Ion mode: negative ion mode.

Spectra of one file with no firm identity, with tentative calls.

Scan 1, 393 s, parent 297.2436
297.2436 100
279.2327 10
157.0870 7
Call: The ion is C18H33O3-. Class: Fatty Acyls.
Peaks: m/z 157.0870 C8H13O3- | m/z 279.2327 C18H31O2- loss of H2O | m/z 297.2436 precursor

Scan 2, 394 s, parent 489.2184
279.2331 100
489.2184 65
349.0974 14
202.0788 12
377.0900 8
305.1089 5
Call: The ion is C32H29N2O3-. This scan alone may not settle the call. Much of the strong signal is not assigned to this ion.

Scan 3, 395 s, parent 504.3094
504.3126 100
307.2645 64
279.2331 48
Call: Tentatively the lipid LPE 20:2 (C25H48NO7P, [M-H]-).
Peaks: m/z 279.2331 C18H31O2- | m/z 307.2645 C20H35O2- | m/z 504.3126 precursor

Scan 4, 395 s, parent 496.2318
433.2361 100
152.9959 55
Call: Best ion formula, uncertain: C21H39NO10P-. This scan alone may not settle the call.

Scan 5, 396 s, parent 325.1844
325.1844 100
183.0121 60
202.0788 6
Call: C18H29O3S-; most likely C18H30O3S as [M-H]-. No structure assigned. Class: Benzene and substituted derivatives. This scan alone may not settle the call.
Possible structures for C18H30O3S [M-H]- (probability): 4-dodecan-3-ylbenzenesulfonic acid, CCCCCCCCCC(CC)c1ccc(S(=O)(=O)O)cc1, p=0.16 | 4-dodecan-6-ylbenzenesulfonic acid, CCCCCCC(CCCCC)c1ccc(S(=O)(=O)O)cc1, p=0.11 | 4-dodecan-2-ylbenzenesulfonic acid, CCCCCCCCCCC(C)c1ccc(S(=O)(=O)O)cc1, p=0.06 | Dodecylbenzenesulfonic acid, CCCCCCCCCCCCc1ccc(S(=O)(=O)O)cc1, p=0.05 | none of these, p=0.62
Peaks: m/z 183.0121 C8H7O3S- | m/z 325.1844 precursor

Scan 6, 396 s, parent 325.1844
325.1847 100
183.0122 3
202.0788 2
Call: [M-H]- of C18H30O3S; a weak lead is 4-dodecan-3-ylbenzenesulfonic acid, CCCCCCCCCC(CC)c1ccc(S(=O)(=O)O)cc1 or something close to it. Class: Benzene and substituted derivatives.
Possible structures for C18H30O3S [M-H]- (probability): 4-dodecan-3-ylbenzenesulfonic acid, CCCCCCCCCC(CC)c1ccc(S(=O)(=O)O)cc1, p=0.10 | Dodecylbenzenesulfonic acid, CCCCCCCCCCCCc1ccc(S(=O)(=O)O)cc1, p=0.08 | 2-dodecylbenzenesulfonic acid, CCCCCCCCCCCCc1ccccc1S(=O)(=O)O, p=0.07 | 4-dodecan-4-ylbenzenesulfonic acid, CCCCCCCCC(CCC)c1ccc(S(=O)(=O)O)cc1, p=0.04 | 4-dodecan-6-ylbenzenesulfonic acid, CCCCCCC(CCCCC)c1ccc(S(=O)(=O)O)cc1, p=0.04 | none of these, p=0.67
Peaks: m/z 183.0122 C8H7O3S- | m/z 325.1847 precursor

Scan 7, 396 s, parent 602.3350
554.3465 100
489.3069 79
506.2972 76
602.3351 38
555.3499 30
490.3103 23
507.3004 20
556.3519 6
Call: Best ion formula, uncertain: C34H44N5O5-. This scan alone may not settle the call.

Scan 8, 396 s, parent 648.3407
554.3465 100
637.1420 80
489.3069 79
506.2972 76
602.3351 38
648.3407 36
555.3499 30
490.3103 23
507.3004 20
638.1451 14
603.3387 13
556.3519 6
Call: Best ion formula, uncertain: C35H46N5O7-. This ion alone may not settle the call.

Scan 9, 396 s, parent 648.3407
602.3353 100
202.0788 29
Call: Best ion formula, uncertain: C35H46N5O7-. This ion alone may not settle the call.
Peaks: m/z 602.3353 C34H44N5O5- loss of CH2O2

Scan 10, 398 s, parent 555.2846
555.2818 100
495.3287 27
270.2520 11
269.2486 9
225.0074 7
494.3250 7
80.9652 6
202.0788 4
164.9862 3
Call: Best ion formula, uncertain: C25H47O11S-.

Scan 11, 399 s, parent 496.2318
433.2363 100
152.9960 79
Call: Best ion formula, uncertain: C21H39NO10P-. This scan alone may not settle the call.

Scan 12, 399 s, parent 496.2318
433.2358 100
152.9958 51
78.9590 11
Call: Best ion formula, uncertain: C21H39NO10P-. This scan alone may not settle the call.

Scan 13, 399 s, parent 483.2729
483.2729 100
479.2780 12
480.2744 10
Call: The ion is C22H44O9P-. This scan alone may not settle the call.

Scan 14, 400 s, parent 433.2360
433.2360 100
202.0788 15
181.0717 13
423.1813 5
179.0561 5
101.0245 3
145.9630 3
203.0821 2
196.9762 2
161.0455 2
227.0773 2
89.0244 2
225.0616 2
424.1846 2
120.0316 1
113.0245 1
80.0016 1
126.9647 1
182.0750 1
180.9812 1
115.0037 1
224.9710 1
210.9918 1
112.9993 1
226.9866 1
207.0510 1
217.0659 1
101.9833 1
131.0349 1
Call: The ion is C21H38O7P-. This scan alone may not settle the call.

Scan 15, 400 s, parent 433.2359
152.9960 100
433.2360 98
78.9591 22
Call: Tentatively the lipid LPA 18:2 (C21H39O7P, [M-H]-).
Peaks: m/z 78.9591 O3P- | m/z 152.9960 C3H6O5P- | m/z 433.2360 precursor

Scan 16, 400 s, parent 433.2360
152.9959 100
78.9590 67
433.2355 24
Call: C21H38O7P-; most likely C21H39O7P as [M-H]-. No structure assigned. Class: Glycerophospholipids.
Peaks: m/z 78.9590 O3P- | m/z 152.9959 C3H6O5P- | m/z 433.2355 precursor
